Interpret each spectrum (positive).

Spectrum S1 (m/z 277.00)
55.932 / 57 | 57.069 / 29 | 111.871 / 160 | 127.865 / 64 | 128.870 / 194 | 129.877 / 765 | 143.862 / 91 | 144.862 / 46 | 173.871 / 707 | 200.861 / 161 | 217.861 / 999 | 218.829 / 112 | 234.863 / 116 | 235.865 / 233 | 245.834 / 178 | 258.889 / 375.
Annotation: Likely inorganic or metal-containing ion. (p = 0.80) The spectrum may be mixed. It comes off at 0.8 min.

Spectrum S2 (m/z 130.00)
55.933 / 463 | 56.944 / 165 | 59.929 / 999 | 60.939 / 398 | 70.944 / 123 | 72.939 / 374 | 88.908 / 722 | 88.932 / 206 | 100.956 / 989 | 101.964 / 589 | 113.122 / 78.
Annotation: Likely inorganic or metal-containing ion. (p = 0.80). It comes off at 0.8 min.

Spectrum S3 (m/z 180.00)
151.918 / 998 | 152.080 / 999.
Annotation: Likely inorganic or metal-containing ion. This scan alone may not settle the call. (p = 0.78). It comes off at 0.8 min.

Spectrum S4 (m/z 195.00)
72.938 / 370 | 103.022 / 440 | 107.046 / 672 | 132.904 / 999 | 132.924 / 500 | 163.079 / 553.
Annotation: Likely inorganic or metal-containing ion. This scan alone may not settle the call. (p = 0.78). It comes off at 0.8 min.

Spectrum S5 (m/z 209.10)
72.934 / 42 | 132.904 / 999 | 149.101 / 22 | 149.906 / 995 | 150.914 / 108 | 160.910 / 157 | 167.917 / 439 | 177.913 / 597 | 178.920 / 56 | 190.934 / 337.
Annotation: Likely inorganic or metal-containing ion. (p = 0.80). It comes off at 0.8 min.

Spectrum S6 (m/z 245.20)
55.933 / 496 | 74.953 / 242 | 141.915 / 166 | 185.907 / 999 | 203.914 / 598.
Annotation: Likely inorganic or metal-containing ion. (p = 0.80). It comes off at 0.8 min.

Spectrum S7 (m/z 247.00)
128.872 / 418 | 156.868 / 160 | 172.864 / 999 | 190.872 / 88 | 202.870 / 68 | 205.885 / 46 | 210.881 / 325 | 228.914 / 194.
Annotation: Likely inorganic or metal-containing ion. (p = 0.80). It comes off at 0.8 min.

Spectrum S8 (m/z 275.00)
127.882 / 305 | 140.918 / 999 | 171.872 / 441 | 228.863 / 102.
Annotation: Likely inorganic or metal-containing ion. This scan alone may not settle the call. (p = 0.78). It comes off at 0.8 min.

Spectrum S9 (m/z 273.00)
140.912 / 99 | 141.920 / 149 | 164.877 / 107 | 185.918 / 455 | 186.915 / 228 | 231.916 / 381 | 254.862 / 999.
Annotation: Likely inorganic or metal-containing ion. This scan alone may not settle the call. (p = 0.78). It comes off at 0.8 min.

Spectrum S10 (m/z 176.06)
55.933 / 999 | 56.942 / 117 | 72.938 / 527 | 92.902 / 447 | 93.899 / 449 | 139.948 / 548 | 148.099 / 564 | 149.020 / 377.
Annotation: Likely inorganic or metal-containing ion. This scan alone may not settle the call. (p = 0.78). It comes off at 0.8 min.

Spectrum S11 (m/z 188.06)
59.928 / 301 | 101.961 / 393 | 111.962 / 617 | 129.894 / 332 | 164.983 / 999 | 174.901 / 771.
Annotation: Likely inorganic or metal-containing ion. This scan alone may not settle the call. (p = 0.78). It comes off at 0.8 min.

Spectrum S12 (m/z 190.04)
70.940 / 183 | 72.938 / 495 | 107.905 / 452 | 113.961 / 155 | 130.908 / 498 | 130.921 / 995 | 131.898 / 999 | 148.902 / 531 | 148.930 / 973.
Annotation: Likely inorganic or metal-containing ion. (p = 0.80). It comes off at 0.8 min.

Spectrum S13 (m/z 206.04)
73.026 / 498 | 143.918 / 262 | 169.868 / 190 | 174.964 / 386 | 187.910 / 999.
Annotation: Likely inorganic or metal-containing ion. This scan alone may not settle the call. (p = 0.78). It comes off at 0.8 min.

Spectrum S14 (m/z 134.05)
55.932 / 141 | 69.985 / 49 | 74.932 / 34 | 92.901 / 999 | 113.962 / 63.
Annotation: Likely inorganic or metal-containing ion. (p = 0.80). It comes off at 0.8 min.

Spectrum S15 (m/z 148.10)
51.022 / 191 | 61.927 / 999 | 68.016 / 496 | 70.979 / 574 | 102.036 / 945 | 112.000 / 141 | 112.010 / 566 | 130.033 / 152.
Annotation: Likely inorganic or metal-containing ion. This scan alone may not settle the call. (p = 0.78). It comes off at 0.8 min.

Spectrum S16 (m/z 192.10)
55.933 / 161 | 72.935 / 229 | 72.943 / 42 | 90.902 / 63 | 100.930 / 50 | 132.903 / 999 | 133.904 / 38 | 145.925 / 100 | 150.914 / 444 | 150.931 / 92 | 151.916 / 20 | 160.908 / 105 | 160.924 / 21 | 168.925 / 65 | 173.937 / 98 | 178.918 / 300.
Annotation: Likely inorganic or metal-containing ion. (p = 0.80). It comes off at 0.8 min.

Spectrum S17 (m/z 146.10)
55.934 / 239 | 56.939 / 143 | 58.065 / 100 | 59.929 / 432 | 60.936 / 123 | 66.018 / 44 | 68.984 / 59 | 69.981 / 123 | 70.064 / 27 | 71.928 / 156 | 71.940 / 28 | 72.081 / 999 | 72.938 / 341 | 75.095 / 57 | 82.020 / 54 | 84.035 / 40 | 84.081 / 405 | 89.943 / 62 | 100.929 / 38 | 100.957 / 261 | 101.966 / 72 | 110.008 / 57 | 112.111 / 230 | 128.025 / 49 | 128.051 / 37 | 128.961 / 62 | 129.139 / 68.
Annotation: Likely inorganic or metal-containing ion. This scan alone may not settle the call. (p = 0.78). It comes off at 0.8 min.

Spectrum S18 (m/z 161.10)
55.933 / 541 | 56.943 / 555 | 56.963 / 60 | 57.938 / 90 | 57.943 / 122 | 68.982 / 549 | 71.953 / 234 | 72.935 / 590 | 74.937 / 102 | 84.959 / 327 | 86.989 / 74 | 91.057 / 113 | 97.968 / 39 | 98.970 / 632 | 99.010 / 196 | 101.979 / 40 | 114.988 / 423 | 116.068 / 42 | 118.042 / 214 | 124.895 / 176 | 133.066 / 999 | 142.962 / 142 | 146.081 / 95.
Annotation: Likely inorganic or metal-containing ion. (p = 0.80). It comes off at 0.8 min.

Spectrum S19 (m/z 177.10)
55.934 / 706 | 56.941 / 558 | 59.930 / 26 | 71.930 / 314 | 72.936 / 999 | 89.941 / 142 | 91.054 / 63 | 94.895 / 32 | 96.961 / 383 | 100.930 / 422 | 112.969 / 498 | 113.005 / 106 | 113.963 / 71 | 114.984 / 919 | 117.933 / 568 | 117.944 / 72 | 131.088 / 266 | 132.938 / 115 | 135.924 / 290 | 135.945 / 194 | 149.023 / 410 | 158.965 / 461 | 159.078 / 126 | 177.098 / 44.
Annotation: Likely inorganic or metal-containing ion. (p = 0.80). It comes off at 0.8 min.

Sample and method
Species: Mus musculus
Acquired on: ABI Sciex 5600 TripleTOF
Study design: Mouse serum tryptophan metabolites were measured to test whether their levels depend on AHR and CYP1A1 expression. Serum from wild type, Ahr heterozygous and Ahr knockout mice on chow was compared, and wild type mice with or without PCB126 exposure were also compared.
Genotype: Ahr heterozygous (Ahr+/-)
Treatment: none (chow diet)
Material: serum
This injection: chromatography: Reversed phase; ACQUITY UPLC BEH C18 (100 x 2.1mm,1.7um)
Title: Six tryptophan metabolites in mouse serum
